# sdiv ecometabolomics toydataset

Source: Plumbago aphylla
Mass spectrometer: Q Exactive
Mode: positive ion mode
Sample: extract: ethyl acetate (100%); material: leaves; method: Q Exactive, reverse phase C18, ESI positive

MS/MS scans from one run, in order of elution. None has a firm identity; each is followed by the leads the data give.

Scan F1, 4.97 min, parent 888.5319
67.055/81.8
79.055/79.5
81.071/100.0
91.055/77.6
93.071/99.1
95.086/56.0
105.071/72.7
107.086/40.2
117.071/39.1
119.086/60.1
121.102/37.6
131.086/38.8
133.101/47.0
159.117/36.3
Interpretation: Low-mass fragments fit 159.117 C12H15+, 131.086 C10H11+, 121.102 C9H13+, 119.086 C9H11+, 117.071 C9H9+, 107.086 C8H11+, 105.071 C8H9+, 95.086 C7H11+, 93.071 C7H9+, 91.055 C7H7+, 81.071 C6H9+, 79.055 C6H7+, 67.055 C5H7+.

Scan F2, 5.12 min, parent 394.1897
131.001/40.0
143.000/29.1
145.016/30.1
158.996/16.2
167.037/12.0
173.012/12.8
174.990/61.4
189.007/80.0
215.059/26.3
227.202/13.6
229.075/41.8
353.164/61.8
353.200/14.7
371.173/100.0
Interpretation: Unassigned.

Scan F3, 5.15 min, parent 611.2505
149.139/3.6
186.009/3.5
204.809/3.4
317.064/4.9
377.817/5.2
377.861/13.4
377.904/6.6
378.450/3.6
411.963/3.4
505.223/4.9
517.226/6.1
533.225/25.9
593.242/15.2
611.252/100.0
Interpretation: Tentative composition C34H35N4O7+. Confidence 0.74.
Peak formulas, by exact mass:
- m/z 149.139 C5H17N4O+
- m/z 317.064 C14H11N3O6+•
- m/z 533.225 C32H29N4O4+ (loss of C2H6O3)
- m/z 593.242 C34H33N4O6+ (loss of H2O)
- m/z 611.252 precursor

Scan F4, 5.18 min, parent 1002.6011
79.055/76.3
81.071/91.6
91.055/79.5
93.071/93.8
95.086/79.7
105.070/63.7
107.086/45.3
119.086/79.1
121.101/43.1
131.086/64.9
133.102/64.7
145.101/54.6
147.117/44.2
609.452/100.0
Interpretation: Low-mass fragments fit 147.117 C11H15+, 131.086 C10H11+, 121.101 C9H13+, 119.086 C9H11+, 107.086 C8H11+, 105.070 C8H9+, 95.086 C7H11+, 93.071 C7H9+, 91.055 C7H7+, 81.071 C6H9+, 79.055 C6H7+.

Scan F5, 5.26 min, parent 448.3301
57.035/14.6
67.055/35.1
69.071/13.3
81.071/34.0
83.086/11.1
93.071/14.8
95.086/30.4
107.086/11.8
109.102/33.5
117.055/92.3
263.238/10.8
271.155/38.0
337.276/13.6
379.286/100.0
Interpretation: C23H46NO7+; most likely C23H42O7 as [M+NH4]+. No structure assigned. Likely class: Fatty Acyls. Confidence 0.97.
Peak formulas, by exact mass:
- m/z 57.035 C3H5O+
- m/z 67.055 C5H7+
- m/z 69.071 C5H9+
- m/z 81.071 C6H9+
- m/z 83.086 C6H11+
- m/z 93.071 C7H9+
- m/z 95.086 C7H11+
- m/z 107.086 C8H11+
- m/z 109.102 C8H13+
- m/z 117.055 C5H9O3+
- m/z 337.276 C21H37O3+

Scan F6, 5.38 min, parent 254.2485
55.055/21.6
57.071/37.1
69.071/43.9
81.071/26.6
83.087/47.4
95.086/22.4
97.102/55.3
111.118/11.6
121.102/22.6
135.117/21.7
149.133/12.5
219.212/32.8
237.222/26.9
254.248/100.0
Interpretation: C16H32NO+; most likely C16H31NO as [M+H]+. No structure assigned. Likely class: Fatty Acyls. Confidence 0.74.
Peak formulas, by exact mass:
- m/z 55.055 C4H7+
- m/z 57.071 C4H9+
- m/z 69.071 C5H9+
- m/z 81.071 C6H9+
- m/z 83.087 C6H11+
- m/z 95.086 C7H11+
- m/z 97.102 C7H13+
- m/z 111.118 C8H15+
- m/z 121.102 C9H13+
- m/z 135.117 C10H15+
- m/z 219.212 C16H27+ (loss of H2O + NH3)
- m/z 237.222 C16H29O+ (loss of NH3)
- m/z 254.248 precursor

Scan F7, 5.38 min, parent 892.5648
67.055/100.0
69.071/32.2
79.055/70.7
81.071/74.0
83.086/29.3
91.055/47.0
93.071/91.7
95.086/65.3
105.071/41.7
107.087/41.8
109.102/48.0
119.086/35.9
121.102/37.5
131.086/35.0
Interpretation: Low-mass fragments fit 131.086 C10H11+, 121.102 C9H13+, 119.086 C9H11+, 109.102 C8H13+, 107.087 C8H11+, 105.071 C8H9+, 95.086 C7H11+, 93.071 C7H9+, 91.055 C7H7+, 83.086 C6H11+, 81.071 C6H9+, 79.055 C6H7+, 69.071 C5H9+, 67.055 C5H7+.

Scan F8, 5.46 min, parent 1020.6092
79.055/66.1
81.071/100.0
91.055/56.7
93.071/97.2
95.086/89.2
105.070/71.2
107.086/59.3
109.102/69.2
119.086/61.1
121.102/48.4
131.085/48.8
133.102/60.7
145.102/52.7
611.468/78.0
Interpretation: Low-mass fragments fit 145.102 C11H13+, 121.102 C9H13+, 119.086 C9H11+, 109.102 C8H13+, 107.086 C8H11+, 105.070 C8H9+, 95.086 C7H11+, 93.071 C7H9+, 91.055 C7H7+, 81.071 C6H9+, 79.055 C6H7+.

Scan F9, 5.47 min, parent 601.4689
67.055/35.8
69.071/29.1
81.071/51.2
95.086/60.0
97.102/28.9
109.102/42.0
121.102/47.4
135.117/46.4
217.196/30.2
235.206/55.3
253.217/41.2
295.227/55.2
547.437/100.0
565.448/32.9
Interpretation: Tentative composition C30H66NO10+. What was isolated is the M+1 isotope of that ion. Confidence 0.51.

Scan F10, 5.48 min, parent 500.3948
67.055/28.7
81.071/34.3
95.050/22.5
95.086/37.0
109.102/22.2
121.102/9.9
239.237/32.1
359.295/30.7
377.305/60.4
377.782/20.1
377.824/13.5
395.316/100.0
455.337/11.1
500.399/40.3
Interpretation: Tentative composition C28H54NO6+. Confidence 0.55.
Peak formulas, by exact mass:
- m/z 67.055 C5H7+
- m/z 81.071 C6H9+
- m/z 95.050 C6H7O+
- m/z 95.086 C7H11+
- m/z 109.102 C8H13+
- m/z 121.102 C9H13+
- m/z 239.237 C16H31O+
- m/z 395.316 C24H43O4+
- m/z 455.337 C26H47O6+ (loss of C2H7N)
- m/z 500.399 precursor

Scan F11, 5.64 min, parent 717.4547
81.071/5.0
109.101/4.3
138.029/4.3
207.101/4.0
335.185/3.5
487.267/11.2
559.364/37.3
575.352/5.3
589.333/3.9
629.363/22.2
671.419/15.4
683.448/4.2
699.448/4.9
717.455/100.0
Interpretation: Neutral losses: H2O to 699.448, C2H6O to 671.419. Tentative formulas, best first: C36H65N2O12+, score 0.65. If right, neutral C36H64N2O12, [M+H]+. If C36H65N2O12+: fragment formulas: 699.448 C36H63N2O11+, 671.419 C34H59N2O11+, 629.363 C31H53N2O11+, 589.333 C28H49N2O11+, 487.267 C23H39N2O9+, 109.101 C8H13+, 81.071 C6H9+.

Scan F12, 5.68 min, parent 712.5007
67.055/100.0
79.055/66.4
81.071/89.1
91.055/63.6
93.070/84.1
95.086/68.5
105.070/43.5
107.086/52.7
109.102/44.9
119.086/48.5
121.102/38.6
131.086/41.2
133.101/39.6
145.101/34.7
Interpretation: Low-mass fragments fit 145.101 C11H13+, 131.086 C10H11+, 121.102 C9H13+, 119.086 C9H11+, 109.102 C8H13+, 107.086 C8H11+, 105.070 C8H9+, 95.086 C7H11+, 93.070 C7H9+, 91.055 C7H7+, 81.071 C6H9+, 79.055 C6H7+, 67.055 C5H7+. Tentative formulas, best first: C39H70NO10+, score 0.26.

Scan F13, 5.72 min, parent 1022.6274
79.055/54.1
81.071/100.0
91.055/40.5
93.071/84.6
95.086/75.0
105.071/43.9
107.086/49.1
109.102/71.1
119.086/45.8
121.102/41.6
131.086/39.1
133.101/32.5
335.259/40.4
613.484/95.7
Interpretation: Low-mass fragments fit 131.086 C10H11+, 121.102 C9H13+, 119.086 C9H11+, 109.102 C8H13+, 107.086 C8H11+, 105.071 C8H9+, 95.086 C7H11+, 93.071 C7H9+, 91.055 C7H7+, 81.071 C6H9+, 79.055 C6H7+.

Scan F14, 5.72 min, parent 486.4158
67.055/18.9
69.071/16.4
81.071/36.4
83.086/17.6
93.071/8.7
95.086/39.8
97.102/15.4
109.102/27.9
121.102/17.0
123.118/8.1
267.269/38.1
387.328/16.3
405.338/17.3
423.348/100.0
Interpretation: Tentative composition C28H56NO5+. Confidence 0.80.
Peak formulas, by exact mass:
- m/z 67.055 C5H7+
- m/z 69.071 C5H9+
- m/z 81.071 C6H9+
- m/z 83.086 C6H11+
- m/z 93.071 C7H9+
- m/z 95.086 C7H11+
- m/z 97.102 C7H13+
- m/z 109.102 C8H13+
- m/z 121.102 C9H13+
- m/z 123.118 C9H15+
- m/z 267.269 C18H35O+
- m/z 387.328 C26H43O2+ (loss of C2H13NO3)
- m/z 405.338 C26H45O3+ (loss of C2H11NO2)
- m/z 423.348 C26H47O4+ (loss of C2H9NO)

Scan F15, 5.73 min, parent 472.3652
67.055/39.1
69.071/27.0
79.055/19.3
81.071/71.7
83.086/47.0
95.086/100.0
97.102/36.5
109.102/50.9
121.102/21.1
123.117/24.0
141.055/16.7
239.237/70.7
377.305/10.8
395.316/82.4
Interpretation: Tentative composition C26H50NO6+. Confidence 0.55.
Peak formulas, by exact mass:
- m/z 67.055 C5H7+
- m/z 69.071 C5H9+
- m/z 79.055 C6H7+
- m/z 81.071 C6H9+
- m/z 83.086 C6H11+
- m/z 95.086 C7H11+
- m/z 97.102 C7H13+
- m/z 109.102 C8H13+
- m/z 121.102 C9H13+
- m/z 123.117 C9H15+
- m/z 141.055 C7H9O3+
- m/z 239.237 C16H31O+
- m/z 377.305 C24H41O3+ (loss of C2H9NO3)
- m/z 395.316 C24H43O4+ (loss of C2H7NO2)

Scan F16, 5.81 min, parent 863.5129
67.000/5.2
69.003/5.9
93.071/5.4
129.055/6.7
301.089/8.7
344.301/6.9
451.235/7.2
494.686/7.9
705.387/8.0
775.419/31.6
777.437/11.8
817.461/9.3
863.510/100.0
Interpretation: Tentative composition C45H76NaO14+. This ion alone may not settle the call.

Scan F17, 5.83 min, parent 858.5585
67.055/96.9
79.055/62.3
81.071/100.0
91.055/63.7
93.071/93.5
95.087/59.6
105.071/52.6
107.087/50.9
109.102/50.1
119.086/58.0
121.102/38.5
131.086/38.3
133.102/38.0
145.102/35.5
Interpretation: Tentative composition C45H80NO14+. Confidence 0.81.
Peak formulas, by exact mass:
- m/z 67.055 C5H7+
- m/z 79.055 C6H7+
- m/z 81.071 C6H9+
- m/z 91.055 C7H7+
- m/z 93.071 C7H9+
- m/z 95.087 C7H11+
- m/z 105.071 C8H9+
- m/z 107.087 C8H11+
- m/z 109.102 C8H13+
- m/z 119.086 C9H11+
- m/z 121.102 C9H13+
- m/z 131.086 C10H11+
- m/z 145.102 C11H13+

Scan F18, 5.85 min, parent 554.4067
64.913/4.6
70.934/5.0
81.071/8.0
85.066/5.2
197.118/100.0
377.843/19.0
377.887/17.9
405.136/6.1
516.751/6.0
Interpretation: Low-mass fragments fit 85.066 C5H9O+, 81.071 C6H9+. Tentative formulas, best first: C31H56NO7+, score 0.24.

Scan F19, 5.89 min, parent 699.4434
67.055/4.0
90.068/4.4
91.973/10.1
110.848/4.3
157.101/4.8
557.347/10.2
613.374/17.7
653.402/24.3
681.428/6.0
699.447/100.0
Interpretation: Neutral losses: C2H6O to 653.402. Low-mass fragments fit 67.055 C5H7+.

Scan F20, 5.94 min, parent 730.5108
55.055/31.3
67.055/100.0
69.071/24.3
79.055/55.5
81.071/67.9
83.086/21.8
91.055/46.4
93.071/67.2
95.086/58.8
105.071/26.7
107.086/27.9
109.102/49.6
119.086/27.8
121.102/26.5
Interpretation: Tentative composition C39H72NO11+. Confidence 0.53.
Peak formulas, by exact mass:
- m/z 55.055 C4H7+
- m/z 67.055 C5H7+
- m/z 69.071 C5H9+
- m/z 79.055 C6H7+
- m/z 81.071 C6H9+
- m/z 83.086 C6H11+
- m/z 91.055 C7H7+
- m/z 93.071 C7H9+
- m/z 95.086 C7H11+
- m/z 105.071 C8H9+
- m/z 107.086 C8H11+
- m/z 109.102 C8H13+
- m/z 119.086 C9H11+
- m/z 121.102 C9H13+

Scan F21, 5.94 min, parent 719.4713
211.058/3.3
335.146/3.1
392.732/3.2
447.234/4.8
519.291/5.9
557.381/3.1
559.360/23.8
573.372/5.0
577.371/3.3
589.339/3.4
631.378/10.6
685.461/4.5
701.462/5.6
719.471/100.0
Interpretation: Neutral losses: H2O to 701.462. Tentative formulas, best first: C36H67N2O12+, score 0.38.

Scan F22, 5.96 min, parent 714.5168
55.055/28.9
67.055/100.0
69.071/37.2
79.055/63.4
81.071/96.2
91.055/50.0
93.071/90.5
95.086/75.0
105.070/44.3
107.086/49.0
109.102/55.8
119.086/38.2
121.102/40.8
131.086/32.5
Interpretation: Low-mass fragments fit 131.086 C10H11+, 121.102 C9H13+, 119.086 C9H11+, 109.102 C8H13+, 107.086 C8H11+, 105.070 C8H9+, 95.086 C7H11+, 93.071 C7H9+, 91.055 C7H7+, 81.071 C6H9+, 79.055 C6H7+, 69.071 C5H9+, 67.055 C5H7+, 55.055 C4H7+. Tentative formulas, best first: C39H72NO10+, score 0.29.

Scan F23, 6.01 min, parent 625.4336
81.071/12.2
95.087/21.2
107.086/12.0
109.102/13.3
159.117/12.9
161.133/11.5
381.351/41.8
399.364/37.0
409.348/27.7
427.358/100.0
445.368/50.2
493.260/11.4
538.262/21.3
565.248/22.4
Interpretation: C35H61O9+; most likely C35H60O9 as [M+H]+. No structure assigned. Confidence 0.89.
Peak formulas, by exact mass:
- m/z 81.071 C6H9+
- m/z 95.087 C7H11+
- m/z 107.086 C8H11+
- m/z 109.102 C8H13+
- m/z 159.117 C12H15+
- m/z 161.133 C12H17+
- m/z 381.351 C28H45+
- m/z 399.364 C28H47O+
- m/z 427.358 C29H47O2+
- m/z 445.368 C29H49O3+

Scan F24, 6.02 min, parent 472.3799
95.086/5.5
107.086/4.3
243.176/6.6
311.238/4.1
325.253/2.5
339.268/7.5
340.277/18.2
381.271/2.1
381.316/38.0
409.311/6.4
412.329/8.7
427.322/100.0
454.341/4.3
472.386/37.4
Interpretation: Tentative composition C30H50NO3+. Confidence 0.62.
Peak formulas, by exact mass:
- m/z 95.086 C7H11+
- m/z 107.086 C8H11+
- m/z 243.176 C17H23O+
- m/z 311.238 C22H31O+
- m/z 339.268 C24H35O+
- m/z 340.277 C24H36O+•
- m/z 381.316 C27H41O+ (loss of C3H9NO2)
- m/z 409.311 C28H41O2+ (loss of C2H9NO)
- m/z 427.322 C28H43O3+ (loss of C2H7N)
- m/z 472.386 precursor

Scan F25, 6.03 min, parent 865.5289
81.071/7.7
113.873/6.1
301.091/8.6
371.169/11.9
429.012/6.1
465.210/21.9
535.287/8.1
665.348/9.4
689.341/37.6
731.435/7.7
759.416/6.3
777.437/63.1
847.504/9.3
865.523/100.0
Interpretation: Low-mass fragments fit 81.071 C6H9+.

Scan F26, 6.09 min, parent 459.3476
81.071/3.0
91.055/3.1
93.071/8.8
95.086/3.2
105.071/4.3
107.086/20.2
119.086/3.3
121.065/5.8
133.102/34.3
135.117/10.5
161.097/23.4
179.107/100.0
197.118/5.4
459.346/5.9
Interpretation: Tentative composition C29H47O4+. Confidence 0.58.
Peak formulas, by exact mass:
- m/z 93.071 C7H9+
- m/z 105.071 C8H9+
- m/z 107.086 C8H11+
- m/z 121.065 C8H9O+
- m/z 135.117 C10H15+
- m/z 161.097 C11H13O+
- m/z 179.107 C11H15O2+
- m/z 197.118 C11H17O3+
- m/z 459.346 precursor

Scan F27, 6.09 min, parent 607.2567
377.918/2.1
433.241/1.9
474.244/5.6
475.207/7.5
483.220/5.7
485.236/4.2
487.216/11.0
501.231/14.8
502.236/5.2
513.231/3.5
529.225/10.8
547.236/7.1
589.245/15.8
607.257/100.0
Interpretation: Neutral losses: C2H4O2 to 547.236. Tentative formulas, best first: C35H35N4O6+, score 0.09.

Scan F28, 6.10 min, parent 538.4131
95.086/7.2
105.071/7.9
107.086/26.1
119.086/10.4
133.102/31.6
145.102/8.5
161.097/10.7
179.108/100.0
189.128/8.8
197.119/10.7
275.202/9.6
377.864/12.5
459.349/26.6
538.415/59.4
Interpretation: Low-mass fragments fit 145.102 C11H13+, 119.086 C9H11+, 107.086 C8H11+, 105.071 C8H9+, 95.086 C7H11+. Tentative formulas, best first: C31H56NO6+, score 0.43.

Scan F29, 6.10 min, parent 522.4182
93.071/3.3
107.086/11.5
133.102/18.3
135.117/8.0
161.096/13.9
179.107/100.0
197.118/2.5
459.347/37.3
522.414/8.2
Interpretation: Low-mass fragments fit 135.117 C10H15+, 107.086 C8H11+. Tentative formulas, best first: C31H56NO5+, score 0.37.
